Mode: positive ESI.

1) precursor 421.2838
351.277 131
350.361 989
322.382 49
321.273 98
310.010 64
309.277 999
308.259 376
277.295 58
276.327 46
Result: Ion formula probably C27H37N2O2+. This scan alone may not settle the call. Eluted at 42.5 min.

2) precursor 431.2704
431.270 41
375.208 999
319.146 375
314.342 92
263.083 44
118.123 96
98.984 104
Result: Mass differences fit C4H8 to 375.208. By mass alone: 118.123 C6H16NO+. Formula candidates: C25H39N2O2S+ (75% of fragment height). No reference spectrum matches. Eluted at 42.3 min.

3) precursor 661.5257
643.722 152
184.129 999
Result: Ion formula probably C36H74N2O6P+. This scan alone may not settle the call. Some main peaks are unassigned, so the spectrum may be mixed. Eluted at 42.0 min.

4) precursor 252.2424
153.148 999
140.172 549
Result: Composition C15H30N3+; not identified further. This scan alone may not settle the call. Some main peaks are unassigned, so the spectrum may be mixed. Eluted at 42.6 min.

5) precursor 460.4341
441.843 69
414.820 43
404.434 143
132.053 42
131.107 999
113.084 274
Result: Ion formula probably C27H58NO4+. Estimated probability 0.51. Eluted at 41.6 min.

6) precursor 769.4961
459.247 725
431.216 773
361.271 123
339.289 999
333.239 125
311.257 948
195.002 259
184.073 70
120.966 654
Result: Ion formula probably C40H75NaO10P+. Another ion of the same compound would help confirm this. Estimated probability 0.70. Eluted at 43.4 min.

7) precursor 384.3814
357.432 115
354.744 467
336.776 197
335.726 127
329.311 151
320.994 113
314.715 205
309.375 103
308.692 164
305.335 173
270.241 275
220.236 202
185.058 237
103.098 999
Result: Ion formula probably C24H50NO2+. Eluted at 41.7 min.

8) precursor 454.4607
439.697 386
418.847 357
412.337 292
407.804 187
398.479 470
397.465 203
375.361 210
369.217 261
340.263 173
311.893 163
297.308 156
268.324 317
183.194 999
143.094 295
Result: Ion formula probably C29H60NO2+. Another ion of the same compound would help confirm this. Some main peaks are unassigned, so the spectrum may be mixed. Eluted at 41.6 min.

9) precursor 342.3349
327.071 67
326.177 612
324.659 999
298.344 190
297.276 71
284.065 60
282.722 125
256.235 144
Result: Ion formula probably C21H44NO2+. This scan alone may not settle the call. Some main peaks are unassigned, so the spectrum may be mixed. Eluted at 41.7 min.

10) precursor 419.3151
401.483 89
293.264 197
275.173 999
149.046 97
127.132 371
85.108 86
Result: Ion formula probably C26H43O4+. This scan alone may not settle the call. Some main peaks are unassigned, so the spectrum may be mixed. Eluted at 42.2 min.

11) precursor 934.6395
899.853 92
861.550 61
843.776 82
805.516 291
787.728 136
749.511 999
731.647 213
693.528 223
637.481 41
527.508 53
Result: Ion formula probably C56H88NO10+. This scan alone may not settle the call. Estimated probability 0.80. Eluted at 43.1 min.

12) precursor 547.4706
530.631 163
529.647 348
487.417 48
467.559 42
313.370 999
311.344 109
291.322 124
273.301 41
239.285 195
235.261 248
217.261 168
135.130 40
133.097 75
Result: Composition C35H63O4+; not identified further. This scan alone may not settle the call. Eluted at 43.4 min.

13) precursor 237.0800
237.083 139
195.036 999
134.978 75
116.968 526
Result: Probably not a sample metabolite as such: calcium adduct ion, CaC8H21O3S+. Estimated probability 0.93. Eluted at 41.7 min.

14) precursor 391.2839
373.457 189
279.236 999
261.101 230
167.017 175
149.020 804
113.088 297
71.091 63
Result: Ion formula probably C24H39O4+. Some main peaks are unassigned, so the spectrum may be mixed. Eluted at 42.2 min.

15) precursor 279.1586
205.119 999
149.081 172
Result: Composition C16H23O4+; not identified further. This scan alone may not settle the call. Some main peaks are unassigned, so the spectrum may be mixed. Eluted at 43.3 min.

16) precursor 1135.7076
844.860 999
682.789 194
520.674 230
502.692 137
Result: Ion formula probably C57H103N2O20+. This scan alone may not settle the call. Some main peaks are unassigned, so the spectrum may be mixed. Eluted at 42.5 min.

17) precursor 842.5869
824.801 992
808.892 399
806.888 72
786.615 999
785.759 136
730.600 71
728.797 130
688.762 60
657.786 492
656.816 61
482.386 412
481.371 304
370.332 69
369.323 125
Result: Ion formula probably C46H85NO10P+. This scan alone may not settle the call. Some main peaks are unassigned, so the spectrum may be mixed. Eluted at 42.6 min.

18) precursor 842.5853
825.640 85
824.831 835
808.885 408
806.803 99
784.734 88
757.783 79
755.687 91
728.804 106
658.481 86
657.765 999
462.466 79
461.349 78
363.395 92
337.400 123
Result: Ion formula probably C46H85NO10P+. This scan alone may not settle the call. Some main peaks are unassigned, so the spectrum may be mixed. Eluted at 41.7 min.

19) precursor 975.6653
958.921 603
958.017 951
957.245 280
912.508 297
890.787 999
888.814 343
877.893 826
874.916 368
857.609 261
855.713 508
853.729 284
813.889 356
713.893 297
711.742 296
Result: Ion formula probably C58H91N2O10+. Another ion of the same compound would help confirm this. Some main peaks are unassigned, so the spectrum may be mixed. Eluted at 43.2 min.

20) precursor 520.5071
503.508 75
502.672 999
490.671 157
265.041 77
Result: Composition C34H66NO2+; not identified further. This scan alone may not settle the call. Some main peaks are unassigned, so the spectrum may be mixed. Eluted at 42.9 min.

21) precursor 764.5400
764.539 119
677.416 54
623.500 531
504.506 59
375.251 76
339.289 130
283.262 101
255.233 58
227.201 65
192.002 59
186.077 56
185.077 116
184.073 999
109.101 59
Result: Assigned ions: 623.500 C34H72O7P+, 184.073 C5H15NO4P+. Likely the lipid PS 34:0 (C40H78NO10P, [M+H]+). Estimated probability 0.85. Eluted at 43.2 min.

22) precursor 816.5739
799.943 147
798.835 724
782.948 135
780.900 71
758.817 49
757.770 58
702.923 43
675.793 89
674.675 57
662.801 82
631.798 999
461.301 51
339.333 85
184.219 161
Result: Ion formula probably C44H83NO10P+. This scan alone may not settle the call. Some main peaks are unassigned, so the spectrum may be mixed. Eluted at 42.7 min.

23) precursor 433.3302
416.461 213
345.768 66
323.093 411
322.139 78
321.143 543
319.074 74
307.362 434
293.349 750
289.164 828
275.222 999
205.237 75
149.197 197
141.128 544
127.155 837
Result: Ion formula probably C27H45O4+. Some main peaks are unassigned, so the spectrum may be mixed. Eluted at 43.0 min.

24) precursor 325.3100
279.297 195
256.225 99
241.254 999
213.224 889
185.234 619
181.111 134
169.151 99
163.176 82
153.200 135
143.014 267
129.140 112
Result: Composition C21H41O2+; not identified further. This scan alone may not settle the call. Some main peaks are unassigned, so the spectrum may be mixed. Eluted at 41.8 min.

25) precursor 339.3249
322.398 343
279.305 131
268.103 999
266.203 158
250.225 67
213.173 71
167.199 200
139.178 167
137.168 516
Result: Mass differences fit C2H4O2 to 279.305. Likely formula C22H42O2 ([M+H]+, ion C22H43O2+). Some main peaks are unassigned, so the spectrum may be mixed. Eluted at 42.7 min.

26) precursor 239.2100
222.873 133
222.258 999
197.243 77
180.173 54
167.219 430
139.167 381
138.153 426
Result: Composition C14H27N2O+; not identified further. This scan alone may not settle the call. Some main peaks are unassigned, so the spectrum may be mixed. Eluted at 42.6 min.

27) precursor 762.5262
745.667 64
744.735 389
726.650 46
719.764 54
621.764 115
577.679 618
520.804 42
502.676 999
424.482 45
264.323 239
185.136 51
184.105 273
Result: Composition C40H77NO10P+; not identified further. This scan alone may not settle the call. Some main peaks are unassigned, so the spectrum may be mixed. Eluted at 43.0 min.

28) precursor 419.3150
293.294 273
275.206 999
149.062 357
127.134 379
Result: Composition C26H43O4+; not identified further. This scan alone may not settle the call. Some main peaks are unassigned, so the spectrum may be mixed. Eluted at 43.2 min.

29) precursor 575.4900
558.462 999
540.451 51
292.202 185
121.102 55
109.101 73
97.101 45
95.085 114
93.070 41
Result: Mass differences fit NH3 to 558.462. Likely formula C34H59N3O3 ([M+NH4]+, ion C34H63N4O3+). Estimated probability 0.77. Eluted at 42.8 min.
Candidates for C34H59N3O3 [M+NH4]+, with the chance of each: CCCCCCCCCCCCCCCCCC(=O)Nc1cc(NC(=O)C(C)(C)C)cc(NC(=O)C(C)(C)C)c1 (in silico), p=10%; not listed, p=90%

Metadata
Sample origin: Homo sapiens
Instrument: LTQ Orbitrap Velos
Treatment: mock infection
Time: 48 h
Material: primary human airway epithelial cells
Method: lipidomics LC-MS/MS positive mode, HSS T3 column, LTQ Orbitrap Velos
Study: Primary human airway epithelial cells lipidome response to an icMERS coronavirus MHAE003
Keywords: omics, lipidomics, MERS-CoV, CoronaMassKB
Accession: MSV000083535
